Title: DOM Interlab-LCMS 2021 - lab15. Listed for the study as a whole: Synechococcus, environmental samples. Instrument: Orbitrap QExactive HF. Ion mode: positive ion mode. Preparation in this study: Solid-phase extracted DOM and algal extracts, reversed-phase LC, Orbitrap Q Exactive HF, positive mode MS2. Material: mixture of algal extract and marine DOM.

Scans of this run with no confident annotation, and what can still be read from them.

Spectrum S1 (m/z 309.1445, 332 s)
309.1451:999[C15H21N2O5+ precursor] 277.1182:154[C14H17N2O4+ (loss of CH4O)] 277.0830:95 166.0863:89[C9H12NO2+] 120.0810:85[C8H10N+] 249.1235:67[C13H17N2O3+ (loss of C2H4O2)] 249.1593:65 291.1341:61[C15H19N2O4+ (loss of H2O)] 263.1393:43[C14H19N2O3+ (loss of CH2O2)] 277.1541:37
-> Ion C15H21N2O5+, likely [M+H]+ of C15H20N2O5; structure open. Estimated probability 0.85.

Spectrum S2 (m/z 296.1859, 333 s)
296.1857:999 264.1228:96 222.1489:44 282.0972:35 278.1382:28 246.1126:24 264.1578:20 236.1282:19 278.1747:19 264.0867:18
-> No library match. Formula: undetermined.

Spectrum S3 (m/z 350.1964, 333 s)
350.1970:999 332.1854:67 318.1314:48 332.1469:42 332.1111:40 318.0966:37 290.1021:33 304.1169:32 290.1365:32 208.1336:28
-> Best ion formula, uncertain: C19H28NO5+.

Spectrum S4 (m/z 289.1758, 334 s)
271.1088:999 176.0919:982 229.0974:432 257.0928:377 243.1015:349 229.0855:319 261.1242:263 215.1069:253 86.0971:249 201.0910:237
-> Best ion formula, uncertain: C13H25N2O5+. This spectrum alone may not be enough to confirm it.

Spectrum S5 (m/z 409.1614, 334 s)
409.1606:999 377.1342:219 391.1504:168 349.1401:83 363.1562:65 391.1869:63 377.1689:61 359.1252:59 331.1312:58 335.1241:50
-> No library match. Formula: undetermined. Losses from the precursor: CH2O2 to 363.1562, C2H4O2 to 349.1401.

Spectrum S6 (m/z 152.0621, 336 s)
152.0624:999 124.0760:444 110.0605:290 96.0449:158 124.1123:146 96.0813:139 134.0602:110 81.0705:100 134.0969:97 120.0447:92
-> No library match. Formula: undetermined.

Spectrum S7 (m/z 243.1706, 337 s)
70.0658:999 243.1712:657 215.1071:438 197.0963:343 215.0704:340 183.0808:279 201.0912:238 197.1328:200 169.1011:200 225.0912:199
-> Ion C12H23N2O3+, likely [M+H]+ of C12H22N2O3; structure open.

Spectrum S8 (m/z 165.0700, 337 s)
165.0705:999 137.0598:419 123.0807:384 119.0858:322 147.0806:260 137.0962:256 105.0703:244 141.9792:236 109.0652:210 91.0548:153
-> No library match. Formula: undetermined. By mass alone: 91.0548 C7H7+. Possible markers: 91.0548 (benzyl or tropylium).

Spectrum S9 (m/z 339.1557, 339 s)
339.1568:999[C16H23N2O6+ precursor] 307.1288:140[C15H19N2O5+ (loss of CH4O)] 321.1456:112[C16H21N2O5+ (loss of H2O)] 279.1343:56[C14H19N2O4+ (loss of C2H4O2)] 307.1651:54 265.1189:43[C13H17N2O4+ (loss of C3H6O2)] 321.1799:42 261.1237:39[C14H17N2O3+ (loss of C2H6O3)] 293.1493:37[C15H21N2O4+ (loss of CH2O2)] 279.1003:35
-> Best ion formula, uncertain: C16H23N2O6+. Another ion of the same compound would help confirm this. Estimated probability 0.87.

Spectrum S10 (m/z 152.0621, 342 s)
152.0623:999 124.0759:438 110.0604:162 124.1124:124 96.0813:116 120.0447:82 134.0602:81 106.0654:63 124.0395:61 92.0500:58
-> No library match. Formula: undetermined.

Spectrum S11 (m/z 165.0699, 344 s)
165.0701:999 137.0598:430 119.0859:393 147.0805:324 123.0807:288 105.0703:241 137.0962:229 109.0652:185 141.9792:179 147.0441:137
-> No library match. Formula: undetermined.

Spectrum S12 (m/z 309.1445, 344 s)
309.1461:999[C15H21N2O5+ precursor] 277.1183:187[C14H17N2O4+ (loss of CH4O)] 291.1348:112[C15H19N2O4+ (loss of H2O)] 249.1233:106[C13H17N2O3+ (loss of C2H4O2)] 120.0811:71[C8H10N+] 277.1533:62 281.1153:52 249.0896:52 235.1092:49[C12H15N2O3+ (loss of C3H6O2)] 123.0795:48
-> Ion C15H21N2O5+, likely [M+H]+ of C15H20N2O5; structure open. Estimated probability 0.70.

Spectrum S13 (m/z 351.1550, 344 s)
351.1555:999[C17H23N2O6+ precursor] 319.1288:168[C16H19N2O5+ (loss of CH4O)] 333.1456:90[C17H21N2O5+ (loss of H2O)] 291.1340:71[C15H19N2O4+ (loss of C2H4O2)] 301.1191:62[C16H17N2O4+ (loss of CH6O2)] 273.1241:37[C15H17N2O3+ (loss of C2H6O3)] 333.1801:34 277.1193:32[C14H17N2O4+ (loss of C3H6O2)] 333.1091:31 319.1629:31
-> Composition C17H23N2O6+; not identified further. A better scan would help confirm this. Estimated probability 0.96.

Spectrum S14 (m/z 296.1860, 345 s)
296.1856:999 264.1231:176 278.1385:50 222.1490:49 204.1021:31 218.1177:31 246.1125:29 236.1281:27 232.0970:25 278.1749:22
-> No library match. Formula: undetermined. Losses from the precursor: H2O to 278.1749.

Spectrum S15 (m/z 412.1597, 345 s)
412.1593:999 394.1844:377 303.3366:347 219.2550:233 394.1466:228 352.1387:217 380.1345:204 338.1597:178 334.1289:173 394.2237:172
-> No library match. Formula: undetermined. Losses from the precursor: CH4O to 380.1345, C2H4O2 to 352.1387, C2H2O3 to 338.1597.

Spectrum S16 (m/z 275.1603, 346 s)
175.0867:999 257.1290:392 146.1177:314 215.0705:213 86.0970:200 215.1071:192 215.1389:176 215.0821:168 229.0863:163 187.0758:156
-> Best ion formula, uncertain: C12H23N2O5+.

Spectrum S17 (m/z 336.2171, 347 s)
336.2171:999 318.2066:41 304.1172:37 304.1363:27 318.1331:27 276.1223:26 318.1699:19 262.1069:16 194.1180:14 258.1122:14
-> Best ion formula, uncertain: C19H30NO4+.

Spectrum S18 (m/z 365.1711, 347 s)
365.1712:999[C18H25N2O6+ precursor] 333.1448:106[C17H21N2O5+ (loss of CH4O)] 347.1607:94[C18H23N2O5+ (loss of H2O)] 333.1096:52 347.1275:40 305.1158:34 305.1508:33[C16H21N2O4+ (loss of C2H4O2)] 179.1179:32[C10H15N2O+] 315.1336:30[C17H19N2O4+ (loss of CH6O2)] 291.1352:25[C15H19N2O4+ (loss of C3H6O2)]
-> Composition C18H25N2O6+; not identified further. A better scan would help confirm this. Estimated probability 0.94.

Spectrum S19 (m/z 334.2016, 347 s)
334.2013:999[C19H28NO4+ precursor] 316.1908:97[C19H26NO3+ (loss of H2O)] 274.1067:19 204.1384:12[C13H18NO+] 288.1959:12[C18H26NO2+ (loss of CH2O2)] 222.1488:12[C13H20NO2+] 302.1020:11 316.1573:11 176.1435:11[C12H18N+] 316.1168:11
-> Ion C19H28NO4+, likely [M+H]+ of C19H27NO4; structure open. Estimated probability 0.83.

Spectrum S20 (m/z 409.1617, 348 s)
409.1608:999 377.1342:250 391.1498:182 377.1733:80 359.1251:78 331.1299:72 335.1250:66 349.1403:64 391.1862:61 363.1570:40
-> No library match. Formula: undetermined. Losses from the precursor: CH2O2 to 363.1570, C2H4O2 to 349.1403.

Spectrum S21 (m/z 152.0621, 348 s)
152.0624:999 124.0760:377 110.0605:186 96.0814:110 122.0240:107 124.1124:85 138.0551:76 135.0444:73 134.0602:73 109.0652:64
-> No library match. Formula: undetermined.

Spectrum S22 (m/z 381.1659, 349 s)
381.1664:999[C18H25N2O7+ precursor] 349.1396:183[C17H21N2O6+ (loss of CH4O)] 363.1559:146[C18H23N2O6+ (loss of H2O)] 321.1452:86[C16H21N2O5+ (loss of C2H4O2)] 349.1747:67 217.0643:64[C16H9O+] 349.1039:61 363.1212:61 321.1122:58 363.1929:58
-> Best ion formula, uncertain: C18H25N2O7+. A better scan would help confirm this. Estimated probability 0.79.

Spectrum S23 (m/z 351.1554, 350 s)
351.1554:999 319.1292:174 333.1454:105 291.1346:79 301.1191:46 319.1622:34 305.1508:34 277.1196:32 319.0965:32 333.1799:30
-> Likely metal adduct ion. Estimated probability 0.54.

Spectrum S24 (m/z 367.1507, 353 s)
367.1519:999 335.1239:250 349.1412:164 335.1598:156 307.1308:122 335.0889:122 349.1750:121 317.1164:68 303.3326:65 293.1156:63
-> Best ion formula, uncertain: C17H23N2O7+. A better scan would help confirm this.

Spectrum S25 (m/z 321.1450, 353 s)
321.1459:999[C16H21N2O5+ precursor] 289.1187:151[C15H17N2O4+ (loss of CH4O)] 276.1231:108[C15H18NO4+ (loss of CH3NO)] 303.1358:69[C16H19N2O4+ (loss of H2O)] 261.1240:67[C14H17N2O3+ (loss of C2H4O2)] 289.1542:36 257.0924:31[C14H13N2O3+ (loss of C2H8O2)] 247.1091:27[C13H15N2O3+ (loss of C3H6O2)] 215.1069:27[C14H15O2+] 261.0881:25[C13H13N2O4+ (loss of C3H8O)]
-> Best ion formula, uncertain: C16H21N2O5+. A better scan would help confirm this. Estimated probability 0.87.

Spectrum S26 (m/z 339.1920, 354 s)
339.1912:999[C17H27N2O5+ precursor] 324.1682:298[C16H24N2O5+•] 251.1392:203[C13H19N2O3+ (loss of C4H8O2)] 265.1548:49[C14H21N2O3+ (loss of C3H6O2)] 309.1446:49[C15H21N2O5+ (loss of C2H6)] 210.1602:28 307.1787:25 307.1286:20 293.1497:19[C15H21N2O4+ (loss of C2H6O)] 142.0977:18
-> Best ion formula, uncertain: C17H27N2O5+. Estimated probability 0.79.

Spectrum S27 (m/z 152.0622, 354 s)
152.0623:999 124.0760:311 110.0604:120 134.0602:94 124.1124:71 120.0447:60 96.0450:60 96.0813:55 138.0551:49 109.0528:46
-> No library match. Formula: undetermined.

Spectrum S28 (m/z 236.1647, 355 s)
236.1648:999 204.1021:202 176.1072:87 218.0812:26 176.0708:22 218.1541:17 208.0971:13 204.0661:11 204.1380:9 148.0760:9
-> Best ion formula, uncertain: C14H22NO2+.

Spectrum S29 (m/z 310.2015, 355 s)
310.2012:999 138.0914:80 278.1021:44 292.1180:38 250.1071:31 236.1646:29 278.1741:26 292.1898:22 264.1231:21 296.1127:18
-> Best ion formula, uncertain: C17H28NO4+.

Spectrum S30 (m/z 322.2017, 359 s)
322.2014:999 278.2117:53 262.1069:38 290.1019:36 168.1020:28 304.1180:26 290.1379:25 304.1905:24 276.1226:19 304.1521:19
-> Best ion formula, uncertain: C18H28NO4+. A better scan would help confirm this.
